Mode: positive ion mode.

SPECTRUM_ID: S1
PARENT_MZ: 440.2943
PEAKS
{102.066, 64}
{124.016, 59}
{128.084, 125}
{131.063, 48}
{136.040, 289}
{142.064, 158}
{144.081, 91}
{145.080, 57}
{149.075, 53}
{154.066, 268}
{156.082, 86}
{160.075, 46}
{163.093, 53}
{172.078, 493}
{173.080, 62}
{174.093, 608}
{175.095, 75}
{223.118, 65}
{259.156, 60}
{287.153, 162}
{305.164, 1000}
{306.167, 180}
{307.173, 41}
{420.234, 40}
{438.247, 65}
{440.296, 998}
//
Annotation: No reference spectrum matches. Formula: undetermined. Fragments with one fitting formula: 156.082 C11H10N+, 144.081 C10H10N+, 142.064 C10H8N+. Observed at 3.5 min.

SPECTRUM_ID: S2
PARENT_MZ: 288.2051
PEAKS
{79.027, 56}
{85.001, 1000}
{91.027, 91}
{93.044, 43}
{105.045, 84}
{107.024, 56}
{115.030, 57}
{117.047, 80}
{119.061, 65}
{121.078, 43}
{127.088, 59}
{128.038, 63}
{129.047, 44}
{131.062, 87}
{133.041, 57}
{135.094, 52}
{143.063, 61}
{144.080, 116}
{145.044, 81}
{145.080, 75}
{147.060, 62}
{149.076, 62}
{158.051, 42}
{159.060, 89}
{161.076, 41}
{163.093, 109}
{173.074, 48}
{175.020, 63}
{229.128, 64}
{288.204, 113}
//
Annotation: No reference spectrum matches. Formula: undetermined. Fragments with one fitting formula: 144.080 C10H10N+, 105.045 C6H5N2+. Observed at 3.5 min.

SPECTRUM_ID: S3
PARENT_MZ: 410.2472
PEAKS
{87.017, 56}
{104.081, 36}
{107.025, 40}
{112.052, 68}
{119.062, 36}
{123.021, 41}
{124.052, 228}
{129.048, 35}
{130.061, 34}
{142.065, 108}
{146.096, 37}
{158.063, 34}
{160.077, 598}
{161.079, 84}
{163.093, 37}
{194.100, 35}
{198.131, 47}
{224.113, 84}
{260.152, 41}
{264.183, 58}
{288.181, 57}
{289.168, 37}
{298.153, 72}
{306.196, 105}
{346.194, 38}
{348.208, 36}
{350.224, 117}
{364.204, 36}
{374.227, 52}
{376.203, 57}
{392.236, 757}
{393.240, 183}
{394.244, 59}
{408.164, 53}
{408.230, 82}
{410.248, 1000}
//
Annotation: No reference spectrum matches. Ranked ion formulas (unconfirmed): C21H36N3O3S+ 0.31. Neutral losses: H2O to 392.236, C2H4O2 to 350.224. Fragments with one fitting formula: 142.065 C10H8N+. Observed at 3.5 min.

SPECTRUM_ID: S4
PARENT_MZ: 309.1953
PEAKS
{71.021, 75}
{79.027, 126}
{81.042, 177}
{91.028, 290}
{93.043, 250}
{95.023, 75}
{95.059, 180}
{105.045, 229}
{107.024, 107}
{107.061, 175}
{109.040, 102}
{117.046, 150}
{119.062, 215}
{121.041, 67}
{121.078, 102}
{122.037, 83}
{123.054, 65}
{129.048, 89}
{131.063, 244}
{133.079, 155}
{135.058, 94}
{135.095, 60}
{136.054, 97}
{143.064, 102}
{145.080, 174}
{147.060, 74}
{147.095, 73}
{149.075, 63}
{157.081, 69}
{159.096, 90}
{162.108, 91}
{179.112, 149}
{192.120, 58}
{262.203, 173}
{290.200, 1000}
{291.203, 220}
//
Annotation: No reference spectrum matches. Formula: undetermined. Fragments with one fitting formula: 107.061 C6H7N2+, 105.045 C6H5N2+. Observed at 3.5 min.

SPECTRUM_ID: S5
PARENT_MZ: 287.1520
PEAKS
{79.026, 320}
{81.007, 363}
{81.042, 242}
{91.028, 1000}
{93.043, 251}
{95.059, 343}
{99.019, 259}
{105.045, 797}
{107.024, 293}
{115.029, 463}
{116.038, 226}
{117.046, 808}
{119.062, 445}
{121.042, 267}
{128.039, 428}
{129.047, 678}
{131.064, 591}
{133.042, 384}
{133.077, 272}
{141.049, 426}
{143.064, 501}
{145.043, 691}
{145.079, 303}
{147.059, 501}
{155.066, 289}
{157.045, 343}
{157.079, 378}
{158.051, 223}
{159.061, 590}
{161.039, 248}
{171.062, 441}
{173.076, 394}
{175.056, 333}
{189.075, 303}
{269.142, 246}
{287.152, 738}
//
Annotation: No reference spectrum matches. Formula: undetermined. Neutral losses: H2O to 269.142. Fragments with one fitting formula: 105.045 C6H5N2+. Observed at 3.6 min.

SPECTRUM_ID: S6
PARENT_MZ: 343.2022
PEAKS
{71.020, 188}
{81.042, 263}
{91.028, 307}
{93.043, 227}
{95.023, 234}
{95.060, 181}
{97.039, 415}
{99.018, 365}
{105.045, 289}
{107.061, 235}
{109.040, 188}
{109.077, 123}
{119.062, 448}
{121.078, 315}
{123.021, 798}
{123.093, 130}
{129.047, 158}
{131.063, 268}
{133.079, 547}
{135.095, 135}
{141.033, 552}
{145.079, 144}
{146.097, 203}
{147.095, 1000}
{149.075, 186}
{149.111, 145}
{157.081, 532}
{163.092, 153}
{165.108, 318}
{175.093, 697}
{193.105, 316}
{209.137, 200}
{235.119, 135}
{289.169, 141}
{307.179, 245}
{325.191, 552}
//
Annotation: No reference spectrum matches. Formula: undetermined. Neutral losses: H2O to 325.191, 2 H2O to 307.179, 3 H2O to 289.169. Fragments with one fitting formula: 146.097 C10H12N+, 109.077 C6H9N2+, 107.061 C6H7N2+, 105.045 C6H5N2+, 99.018 C3H3N2O2+, 97.039 C4H5N2O+, 95.060 C5H7N2+. Observed at 3.6 min.

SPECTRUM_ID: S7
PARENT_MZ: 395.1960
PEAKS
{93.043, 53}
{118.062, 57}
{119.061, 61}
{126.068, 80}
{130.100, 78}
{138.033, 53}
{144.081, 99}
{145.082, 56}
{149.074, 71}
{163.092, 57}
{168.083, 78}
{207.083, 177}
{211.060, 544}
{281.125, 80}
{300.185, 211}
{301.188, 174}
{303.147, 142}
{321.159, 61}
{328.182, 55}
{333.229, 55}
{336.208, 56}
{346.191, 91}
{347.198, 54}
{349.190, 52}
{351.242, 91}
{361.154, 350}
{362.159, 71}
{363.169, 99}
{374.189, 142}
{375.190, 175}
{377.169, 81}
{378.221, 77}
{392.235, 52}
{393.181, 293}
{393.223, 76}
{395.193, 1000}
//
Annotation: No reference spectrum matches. Formula: undetermined. Neutral losses: HF to 375.190, CH4O to 363.169. Fragments with one fitting formula: 144.081 C10H10N+. Observed at 3.6 min.

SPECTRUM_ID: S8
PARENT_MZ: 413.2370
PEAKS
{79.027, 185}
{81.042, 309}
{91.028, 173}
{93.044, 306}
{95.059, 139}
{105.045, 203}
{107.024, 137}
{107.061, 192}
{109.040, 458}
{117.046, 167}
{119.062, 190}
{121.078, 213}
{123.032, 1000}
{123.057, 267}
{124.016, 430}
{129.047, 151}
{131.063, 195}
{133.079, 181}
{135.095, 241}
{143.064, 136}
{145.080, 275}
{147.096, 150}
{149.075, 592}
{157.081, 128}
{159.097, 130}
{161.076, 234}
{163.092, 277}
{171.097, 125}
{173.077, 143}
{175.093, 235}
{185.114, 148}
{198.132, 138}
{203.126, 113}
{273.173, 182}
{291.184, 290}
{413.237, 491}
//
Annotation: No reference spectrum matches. Formula: undetermined. Fragments with one fitting formula: 107.061 C6H7N2+, 105.045 C6H5N2+. Observed at 3.6 min.

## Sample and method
Source: Cantharellus californicus
Mass spectrometer: impact HD
Study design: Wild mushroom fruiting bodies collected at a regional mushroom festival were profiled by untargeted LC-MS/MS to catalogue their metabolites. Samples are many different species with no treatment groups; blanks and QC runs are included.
Extract: methanol
Setting: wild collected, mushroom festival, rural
Material: mushroom fruiting body tissue
Dataset: Mount Pisgah Mushrooms 2019 Samples
